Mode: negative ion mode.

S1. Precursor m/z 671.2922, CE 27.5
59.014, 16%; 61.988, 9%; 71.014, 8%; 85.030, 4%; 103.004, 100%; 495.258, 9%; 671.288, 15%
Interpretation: Tentative composition C32H47O15-.
Fragment ions: 59.014: C2H3O2-; 71.014: C3H3O2-; 85.030: C4H5O2-; 103.004: C3H3O4-; 671.288: C32H47O15- precursor

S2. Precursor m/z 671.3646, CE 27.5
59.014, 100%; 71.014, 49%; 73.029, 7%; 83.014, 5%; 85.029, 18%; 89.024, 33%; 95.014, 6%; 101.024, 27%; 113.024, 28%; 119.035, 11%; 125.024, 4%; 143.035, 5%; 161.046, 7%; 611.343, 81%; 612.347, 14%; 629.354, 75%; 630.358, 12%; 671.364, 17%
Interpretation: Tentative composition C34H55O13-.
Fragment ions: 59.014: C2H3O2-; 71.014: C3H3O2-; 73.029: C3H5O2-; 83.014: C4H3O2-; 85.029: C4H5O2-; 89.024: C3H5O3-; 95.014: C5H3O2-; 101.024: C4H5O3-; 113.024: C5H5O3-; 119.035: C4H7O4-; 125.024: C6H5O3-; 143.035: C6H7O4-; 161.046: C6H9O5-; 671.364: C34H55O13- precursor

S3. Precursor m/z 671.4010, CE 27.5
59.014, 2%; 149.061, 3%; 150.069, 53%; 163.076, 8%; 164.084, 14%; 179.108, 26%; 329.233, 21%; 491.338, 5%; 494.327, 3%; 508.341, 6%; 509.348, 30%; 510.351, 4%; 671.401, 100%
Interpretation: Likely formula C35H60O12 ([M-H]-, ion C35H59O12-).
Fragment ions: 59.014: C2H3O2-; 149.061: C9H9O2-; 150.069: C9H10O2-•; 163.076: C10H11O2-; 164.084: C10H12O2-•; 179.108: C11H15O2-; 491.338: C29H47O6-; 508.341: C29H48O7-•; 671.401: C35H59O12- precursor

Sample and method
Study organism: Sedum alfredii
MS platform: Q Exactive
Dataset: Reference metabolome of Sedum alfredii, several tissues, redundant spectra removed
